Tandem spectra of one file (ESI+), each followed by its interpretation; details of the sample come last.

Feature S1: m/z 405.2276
67.054/14.1 (C5H7+)
71.086/14.3 (C5H11+)
85.065/20.2 (C5H9O+)
95.049/20.2 (C6H7O+)
95.086/16.7 (C7H11+)
107.086/14.9 (C8H11+)
109.102/18.1 (C8H13+)
123.081/18.6
127.075/100.0 (C7H11O2+)
149.023/43.3 (C8H5O3+)
Best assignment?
Likely formula C23H32O6 ([M+H]+, ion C23H33O6+). tR 10.1 min.

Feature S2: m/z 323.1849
123.081/17.4
203.107/13.9 (C13H15O2+)
231.102/17.1
245.154/20.8 (C16H21O2+ loss of H7NaO3)
263.126/13.7 (C13H20NaO4+ loss of C3H8O)
263.164/15.6 (C16H23O3+ loss of H5NaO2)
291.124/15.4
291.160/25.5
305.176/20.5
323.185/100.0 (C16H28NaO5+ precursor)
Annotation?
Best ion formula, uncertain: C16H28NaO5+. This ion alone may not settle the call. tR 8.1 min.

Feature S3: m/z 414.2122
259.133/41.2
287.128/51.7 (C17H19O4+)
305.138/48.0 (C17H21O5+)
319.154/60.3 (C18H23O5+ loss of C2H9NO3)
333.133/34.3 (C18H21O6+ loss of C2H11NO2)
337.166/50.1 (C18H25O6+ loss of C2H7NO2)
347.149/59.7 (C19H23O6+ loss of CH9NO2)
365.159/100.0 (C19H25O7+ loss of CH7NO)
379.172/51.9
397.185/55.4 (C20H29O8+ loss of NH3)
Annotation?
Likely formula C20H28O8 ([M+NH4]+, ion C20H32NO8+). tR 7.6 min.

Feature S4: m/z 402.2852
95.086/56.7 (C7H11+)
109.101/57.2 (C8H13+)
119.086/48.8 (C9H11+)
137.096/63.0 (C9H13O+)
201.112/61.0 (C10H17O4+)
293.211/44.0 (C18H29O3+)
303.196/89.2 (C19H27O3+ loss of C2H13NO3)
321.207/61.9 (C19H29O4+ loss of C2H11NO2)
335.223/100.0 (C20H31O4+ loss of CH9NO2)
371.243/54.8 (C20H35O6+ loss of CH5N)
Which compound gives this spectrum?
Best ion formula, uncertain: C21H40NO6+. tR 9.6 min.

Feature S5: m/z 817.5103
85.076/10.4
95.086/5.5 (C7H11+)
112.087/5.7
123.080/5.4
153.113/5.5
155.129/6.0
353.266/14.6 (C19H38NaO4+)
579.280/10.4 (C25H48NaO11S+)
591.496/100.0
817.509/18.0 (C41H78NaO12S+ precursor)
Best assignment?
A weak lead: SQDG 32:0, C41H78O12S, [M+Na]+. tR 12.5 min.

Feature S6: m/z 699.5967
57.070/43.7 (C4H9+)
69.070/11.4 (C5H9+)
71.086/39.9 (C5H11+)
73.028/17.9 (C3H5O2+)
83.086/17.2 (C6H11+)
85.076/21.7
85.101/25.2 (C6H13+)
97.102/14.5 (C7H13+)
105.001/100.0 (C3H5O2S+)
111.117/11.0 (C8H15+)
What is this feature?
Best ion formula, uncertain: C42H83O5S+. tR 11.4 min.
Chance of each structure for C42H82O5S [M+H]+: octadecyl 3-(3-octadecoxy-3-oxopropyl)sulfinylpropanoate, CCCCCCCCCCCCCCCCCCOC(=O)CCS(=O)CCC(=O)OCCCCCCCCCCCCCCCCCC, p=0.26; not listed, p=0.74

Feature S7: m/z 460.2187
273.112/68.0
301.107/52.8
305.139/59.4
333.134/69.0 (C18H21O6+)
351.144/68.4 (C18H23O7+)
365.162/75.3
379.139/62.0 (C19H23O8+ loss of C2H11NO2)
393.153/100.0
411.166/91.7 (C20H27O9+ loss of CH7NO)
425.179/66.6 (C21H29O9+ loss of H2O + NH3)
Annotation?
Likely formula C21H30O10 ([M+NH4]+, ion C21H34NO10+). tR 6.8 min.

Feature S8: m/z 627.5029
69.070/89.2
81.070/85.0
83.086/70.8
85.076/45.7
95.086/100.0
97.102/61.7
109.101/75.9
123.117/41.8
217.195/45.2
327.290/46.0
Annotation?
Fragments with one fitting formula: 123.117 C9H15+, 109.101 C8H13+, 97.102 C7H13+, 95.086 C7H11+, 85.076 C4H9N2+, 83.086 C6H11+, 81.070 C6H9+, 69.070 C5H9+. Formula candidates: C37H71O5S+ 0.11. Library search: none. tR 12.7 min.

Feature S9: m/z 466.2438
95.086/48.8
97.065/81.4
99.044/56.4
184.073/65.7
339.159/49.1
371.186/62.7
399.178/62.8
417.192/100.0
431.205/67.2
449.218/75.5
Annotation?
Mass differences fit NH3 to 449.218, H2O + NH3 to 431.205. Formula candidates: C24H36NO8+ 0.89. If C24H36NO8+: fragment formulas: 449.218 C24H33O8+, 431.205 C24H31O7+, 417.192 C23H29O7+, 371.186 C22H27O5+, 339.159 C21H23O4+, 99.044 C5H7O2+, 97.065 C6H9O+, 95.086 C7H11+. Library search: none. tR 8.2 min.

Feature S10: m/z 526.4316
69.070/10.9 (C5H9+)
89.060/100.0
95.086/13.6 (C7H11+)
97.065/19.1 (C6H9O+)
99.044/13.0 (C5H7O2+)
109.101/15.6 (C8H13+)
123.081/16.2
133.086/75.8
177.112/22.1
327.202/51.3 (C14H31O8+)
Annotation?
Likely formula C27H56O8 ([M+NH4]+, ion C27H60NO8+). Class: Organooxygen compounds. tR 11.4 min.
Chance of each structure for C27H56O8 [M+NH4]+: CCCCCCCCCCCCCOCCOCCOCCOCCOCCOCCOCCO, p=0.19; CCCCCCCCCCCC(C)OCCOCCOCCOCCOCCOCCOCCO (in silico), p=0.10; not listed, p=0.71

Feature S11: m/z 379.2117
97.065/9.8 (C6H9O+)
109.065/11.2 (C7H9O+)
109.101/9.6 (C8H13+)
123.081/10.9
287.165/13.7 (C18H23O3+ loss of C3H8O3)
301.181/11.0 (C19H25O3+ loss of C2H6O3)
329.177/9.9 (C20H25O4+ loss of CH6O2)
347.187/12.0 (C20H27O5+ loss of CH4O)
361.203/9.6 (C21H29O5+ loss of H2O)
379.211/100.0 (C21H31O6+ precursor)
What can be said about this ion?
Best ion formula, uncertain: C21H31O6+. This scan alone may not settle the call. tR 8.7 min.

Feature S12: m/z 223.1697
95.086/25.9 (C7H11+)
107.086/32.7 (C8H11+)
109.101/26.9 (C8H13+)
111.044/34.1 (C6H7O2+)
121.101/39.5 (C9H13+)
123.081/31.0
158.972/46.5
163.112/29.3 (C11H15O+ loss of C3H8O)
163.148/31.4 (C12H19+ loss of C2H4O2)
223.168/100.0 (C14H23O2+ precursor)
Best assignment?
Ion formula C14H23O2+; adduct and structure open. tR 9.4 min.

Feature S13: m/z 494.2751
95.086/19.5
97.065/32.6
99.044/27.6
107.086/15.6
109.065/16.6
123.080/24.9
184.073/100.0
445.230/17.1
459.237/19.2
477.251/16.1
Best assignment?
Mass differences fit H2O + NH3 to 459.237. Formula candidates: C26H40NO8+ 0.86. If C26H40NO8+: peaks explained: 459.237 C26H35O7+, 109.065 C7H9O+, 107.086 C8H11+, 99.044 C5H7O2+, 97.065 C6H9O+, 95.086 C7H11+. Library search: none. tR 8.8 min.

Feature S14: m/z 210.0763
95.086/11.4 (C7H11+)
105.070/3.5
123.081/49.6
150.091/3.6
151.075/38.9 (C9H11O2+ loss of CHNO2)
154.050/100.0 (C7H8NO3+ loss of C3H4O)
169.086/13.0
178.086/5.3
196.060/45.6 (C9H10NO4+ loss of CH2)
210.076/65.0 (C10H12NO4+ precursor)
Best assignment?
Likely formula C10H11NO4 ([M+H]+, ion C10H12NO4+). tR 5.2 min.

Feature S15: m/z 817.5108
57.070/4.7 (C4H9+)
69.070/5.0 (C5H9+)
85.076/11.0
95.086/6.4 (C7H11+)
123.081/5.0
229.002/5.5 (C5H9O8S+)
353.267/13.4 (C19H38NaO4+)
579.281/9.9 (C25H48NaO11S+)
591.496/100.0
817.515/14.8 (C41H78NaO12S+ precursor)
What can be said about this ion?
A weak lead: SQDG 32:0, C41H78O12S, [M+Na]+. tR 11.8 min.

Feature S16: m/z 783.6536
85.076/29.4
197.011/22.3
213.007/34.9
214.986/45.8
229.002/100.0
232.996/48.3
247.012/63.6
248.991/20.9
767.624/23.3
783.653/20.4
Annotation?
Fragments with one fitting formula: 85.076 C4H9N2+. Formula: undetermined. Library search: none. tR 11.2 min.

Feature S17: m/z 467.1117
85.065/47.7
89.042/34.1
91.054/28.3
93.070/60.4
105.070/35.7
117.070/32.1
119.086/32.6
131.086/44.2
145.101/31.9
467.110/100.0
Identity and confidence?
Fragments with one fitting formula: 145.101 C11H13+, 131.086 C10H11+, 119.086 C9H11+, 117.070 C9H9+, 105.070 C8H9+, 93.070 C7H9+, 91.054 C7H7+, 85.065 C5H9O+. Possible markers: 91.054 (benzyl or tropylium). Formula candidates: C20H23N2O9S+ 0.18. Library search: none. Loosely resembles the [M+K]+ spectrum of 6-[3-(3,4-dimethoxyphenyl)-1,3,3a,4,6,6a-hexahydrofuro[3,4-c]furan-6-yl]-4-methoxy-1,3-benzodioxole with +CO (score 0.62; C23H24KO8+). tR 6.5 min.

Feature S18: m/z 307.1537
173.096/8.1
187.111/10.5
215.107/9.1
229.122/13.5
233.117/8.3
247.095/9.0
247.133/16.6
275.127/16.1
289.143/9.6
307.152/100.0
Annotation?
Mass differences fit H2O to 289.143, CH4O to 275.127, C2H4O2 to 247.133. Formula candidates: C17H23O5+ 0.89. Top candidate: [M+H]+ of C17H22O5. If C17H23O5+: fragments: 289.143 C17H21O4+, 275.127 C16H19O4+, 247.133 C15H19O3+, 233.117 C14H17O3+, 229.122 C15H17O2+, 215.107 C14H15O2+, 187.111 C13H15O+, 173.096 C12H13O+. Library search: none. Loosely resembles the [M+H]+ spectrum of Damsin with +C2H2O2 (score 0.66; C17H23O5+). tR 6.7 min.

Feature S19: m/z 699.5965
57.070/41.3 (C4H9+)
71.086/39.6 (C5H11+)
73.028/16.5 (C3H5O2+)
77.006/8.9 (C2H5OS+)
83.086/12.2 (C6H11+)
85.076/18.4
85.101/24.1 (C6H13+)
97.101/13.5 (C7H13+)
105.001/100.0 (C3H5O2S+)
111.117/8.7 (C8H15+)
What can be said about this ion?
Best ion formula, uncertain: C42H83O5S+. tR 13.6 min.
Chance of each structure for C42H82O5S [M+H]+: octadecyl 3-(3-octadecoxy-3-oxopropyl)sulfinylpropanoate, CCCCCCCCCCCCCCCCCCOC(=O)CCS(=O)CCC(=O)OCCCCCCCCCCCCCCCCCC, p=0.26; not listed, p=0.74

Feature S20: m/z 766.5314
57.070/13.5 (C4H9+)
71.086/32.7 (C5H11+)
85.101/19.2 (C6H13+)
87.044/26.9 (C4H7O2+)
89.060/100.0 (C4H9O2+)
131.070/13.4 (C6H11O3+)
133.086/72.5 (C6H13O3+)
177.113/18.2 (C8H17O4+)
247.205/19.7 (C17H27O+)
291.232/27.9 (C19H31O2+)
What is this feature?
Tentatively CCCCCCCCCc1ccc(OCCOCCOCCOCCOCCOCCOCCOCCOCCOCCOCCOCCO)cc1 or a related isomer (C39H72O13, [M+NH4]+). tR 9.9 min.
Chance of each structure for C39H72O13 [M+NH4]+: CCCCCCCCCc1ccc(OCCOCCOCCOCCOCCOCCOCCOCCOCCOCCOCCOCCO)cc1, p=0.33; CCCCCCC(C)(C)c1ccc(OCCOCCOCCOCCOCCOCCOCCOCCOCCOCCOCCOCCO)cc1, p=0.04; not listed, p=0.63

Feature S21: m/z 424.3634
57.070/15.0 (C4H9+)
69.070/7.5 (C5H9+)
71.086/13.7 (C5H11+)
85.101/8.1 (C6H13+)
89.060/100.0
97.065/10.2 (C6H9O+)
133.086/61.5
177.112/11.8
239.149/64.3 (C10H23O6+)
407.337/11.7 (C22H47O6+ loss of NH3)
Identity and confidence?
Tentatively Laureth-5, CCCCCCCCCCCCOCCOCCOCCOCCOCCO or a related isomer (C22H46O6, [M+NH4]+). Class: Organooxygen compounds. tR 10.5 min.
Chance of each structure for C22H46O6 [M+NH4]+: Laureth-5, CCCCCCCCCCCCOCCOCCOCCOCCOCCO, p=0.67; CCCCCCC(C)CCCCOCCOCCOCCOCCOCCO, p=0.04; CCCCCCCC(C)CCCOCCOCCOCCOCCOCCO, p=0.03; not listed, p=0.26

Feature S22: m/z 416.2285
289.144/97.1 (C17H21O4+)
307.118/64.7
317.139/74.1 (C18H21O5+ loss of C2H13NO3)
321.170/70.8 (C18H25O5+ loss of C2H9NO3)
335.150/63.8 (C18H23O6+ loss of C2H11NO2)
339.144/64.4 (C17H23O7+ loss of C3H11NO)
349.165/100.0 (C19H25O6+ loss of CH9NO2)
367.138/76.3
367.175/99.9 (C19H27O7+ loss of CH7NO)
381.193/69.5
Identity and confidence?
Best ion formula, uncertain: C20H34NO8+. tR 7.3 min.

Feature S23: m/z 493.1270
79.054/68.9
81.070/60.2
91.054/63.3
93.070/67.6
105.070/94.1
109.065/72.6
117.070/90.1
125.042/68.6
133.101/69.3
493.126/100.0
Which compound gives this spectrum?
Fragments with one fitting formula: 133.101 C10H13+, 117.070 C9H9+, 109.065 C7H9O+, 105.070 C8H9+, 93.070 C7H9+, 91.054 C7H7+, 81.070 C6H9+, 79.054 C6H7+. Possible markers: 91.054 (benzyl or tropylium). Formula candidates: C28H22NaO7+ 0.10. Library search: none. tR 7.5 min.

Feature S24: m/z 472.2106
107.049/70.6 (C7H7O+)
155.070/27.8 (C8H11O3+)
171.080/85.3 (C12H11O+)
173.096/28.6 (C12H13O+)
197.096/87.9 (C14H13O+)
211.112/63.4 (C15H15O+)
221.097/23.7 (C16H13O+)
247.089/100.0 (C15H16ClO+)
265.099/23.9 (C15H18ClO2+)
419.162/34.6 (C23H28ClO5+ loss of 2 H2O + NH3)
Which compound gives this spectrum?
Likely formula C23H31ClO7 ([M+NH4]+, ion C23H35ClNO7+). tR 6.7 min.

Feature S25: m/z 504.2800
95.086/37.6 (C7H11+)
97.065/100.0 (C6H9O+)
99.044/63.9 (C5H7O2+)
101.060/37.1 (C5H9O2+)
109.065/40.6 (C7H9O+)
111.080/32.8 (C7H11O+)
113.060/39.1 (C6H9O2+)
115.075/36.9 (C6H11O2+)
123.080/76.1
169.086/35.7 (C9H13O3+)
Which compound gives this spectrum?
Best ion formula, uncertain: C24H42NO10+. This ion alone may not settle the call. tR 12.6 min.

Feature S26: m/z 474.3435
69.070/63.6 (C5H9+)
81.070/65.4 (C6H9+)
95.086/100.0 (C7H11+)
97.065/95.4 (C6H9O+)
107.086/64.0 (C8H11+)
109.101/93.7 (C8H13+)
121.101/67.3 (C9H13+)
123.081/68.6
153.091/60.0 (C9H13O2+)
393.262/59.3
Annotation?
Best ion formula, uncertain: C25H48NO7+. tR 10.4 min.

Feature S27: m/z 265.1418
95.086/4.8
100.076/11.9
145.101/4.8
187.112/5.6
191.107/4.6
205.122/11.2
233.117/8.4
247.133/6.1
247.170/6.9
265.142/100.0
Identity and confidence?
Fragments with one fitting formula: 145.101 C11H13+, 100.076 C5H10NO+, 95.086 C7H11+. Formula: undetermined. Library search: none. tR 7.9 min.

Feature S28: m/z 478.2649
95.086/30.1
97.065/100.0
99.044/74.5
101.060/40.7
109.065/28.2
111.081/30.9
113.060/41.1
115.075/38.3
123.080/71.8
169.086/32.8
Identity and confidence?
Formula candidates: C22H40NO10+ 0.85; C26H40NO5S+ 0.12. Top candidate: [M+NH4]+ of C22H36O10. If C22H40NO10+: assigned ions: 169.086 C9H13O3+, 115.075 C6H11O2+, 113.060 C6H9O2+, 111.081 C7H11O+, 109.065 C7H9O+, 101.060 C5H9O2+, 99.044 C5H7O2+, 97.065 C6H9O+, 95.086 C7H11+. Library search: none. tR 12.8 min.

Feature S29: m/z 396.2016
287.164/40.4 (C18H23O3+)
301.144/52.3 (C18H21O4+ loss of C2H9NO3)
319.154/50.3 (C18H23O5+ loss of C2H7NO2)
329.138/42.4 (C19H21O5+ loss of CH9NO2)
329.176/55.2
333.170/42.3 (C19H25O5+ loss of CH5NO2)
347.149/56.8 (C19H23O6+ loss of CH7NO)
361.164/44.8 (C20H25O6+ loss of H2O + NH3)
361.202/100.0
379.175/72.7 (C20H27O7+ loss of NH3)
Which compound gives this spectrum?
Best ion formula, uncertain: C20H30NO7+. This ion alone may not settle the call. tR 7.4 min.

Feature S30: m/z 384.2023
59.049/100.0 (C3H7O+)
117.091/41.2 (C6H13O2+)
175.133/12.0 (C9H19O3+)
335.113/11.7
335.151/10.9 (C18H23O6+ loss of CH7NO)
349.128/12.1
349.166/20.2 (C19H25O6+ loss of H2O + NH3)
367.138/14.9
367.177/20.3 (C19H27O7+ loss of NH3)
367.269/11.0
What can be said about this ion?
Likely formula C19H26O7 ([M+NH4]+, ion C19H30NO7+). tR 5.9 min.

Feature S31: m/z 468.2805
89.060/100.0 (C4H9O2+)
95.086/20.1 (C7H11+)
97.065/49.0 (C6H9O+)
99.044/47.9 (C5H7O2+)
101.060/19.2 (C5H9O2+)
113.060/28.5 (C6H9O2+)
123.081/27.3
133.086/61.8 (C6H13O3+)
177.112/23.6 (C8H17O4+)
283.175/62.5 (C12H27O7+)
Annotation?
Likely formula C21H38O10 ([M+NH4]+, ion C21H42NO10+). tR 11.9 min.

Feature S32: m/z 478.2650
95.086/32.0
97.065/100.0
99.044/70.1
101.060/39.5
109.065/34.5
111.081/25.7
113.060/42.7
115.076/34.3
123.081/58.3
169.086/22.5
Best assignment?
Formula candidates: C22H40NO10+ 0.85; C26H40NO5S+ 0.10. Top candidate: [M+NH4]+ of C22H36O10. If C22H40NO10+: assigned ions: 169.086 C9H13O3+, 115.076 C6H11O2+, 113.060 C6H9O2+, 111.081 C7H11O+, 109.065 C7H9O+, 101.060 C5H9O2+, 99.044 C5H7O2+, 97.065 C6H9O+, 95.086 C7H11+. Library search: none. tR 12.2 min.

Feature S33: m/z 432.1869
259.098/52.6
277.107/65.6
305.102/72.2 (C16H17O6+)
323.113/82.3 (C16H19O7+)
337.129/91.7 (C17H21O7+ loss of C2H9NO3)
355.138/55.4 (C17H23O8+ loss of C2H7NO2)
365.121/64.4
365.163/52.9
383.129/100.0
397.143/64.7
What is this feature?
Likely formula C19H26O10 ([M+NH4]+, ion C19H30NO10+). tR 6.1 min.

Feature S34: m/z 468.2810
89.060/100.0 (C4H9O2+)
95.086/18.8 (C7H11+)
97.065/45.4 (C6H9O+)
99.044/48.9 (C5H7O2+)
101.060/23.3 (C5H9O2+)
113.060/27.1 (C6H9O2+)
123.081/28.0
133.086/64.6 (C6H13O3+)
177.112/19.0 (C8H17O4+)
283.175/58.2 (C12H27O7+)
What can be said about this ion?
Likely formula C21H38O10 ([M+NH4]+, ion C21H42NO10+). tR 13.6 min.

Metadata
Listed for the study as a whole: environmental samples, Synechococcus
Acquired on: Q Exactive
Method: positive mode, Q Exactive, MS2 DDA
Material: marine DOM extract only
Title: DOM LCMS Interlab Ring Trial - Lab 2
MassIVE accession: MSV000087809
